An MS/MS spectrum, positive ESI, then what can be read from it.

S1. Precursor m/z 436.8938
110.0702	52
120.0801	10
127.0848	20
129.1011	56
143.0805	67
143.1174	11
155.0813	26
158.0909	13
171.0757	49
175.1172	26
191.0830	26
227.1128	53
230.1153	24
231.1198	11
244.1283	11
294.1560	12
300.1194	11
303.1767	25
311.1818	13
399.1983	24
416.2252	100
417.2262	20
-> By mass alone: 158.0909 C6H12N3O2+, 143.1174 C7H15N2O+, 143.0805 C6H11N2O2+, 129.1011 C6H13N2O+, 120.0801 C8H10N+, 110.0702 C5H8N3+. RT 210 s.

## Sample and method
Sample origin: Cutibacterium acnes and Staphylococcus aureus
Acquired on: maXis
Preparation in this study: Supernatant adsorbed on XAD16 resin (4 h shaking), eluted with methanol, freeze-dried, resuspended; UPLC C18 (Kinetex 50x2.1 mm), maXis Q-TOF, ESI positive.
Treatment: coculture
Strain: KPA171202 and JE2
Method: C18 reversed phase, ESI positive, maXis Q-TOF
Medium: BHI liquid medium
Material: culture supernatant XAD16 extract
Setting: anaerobic culture
Title: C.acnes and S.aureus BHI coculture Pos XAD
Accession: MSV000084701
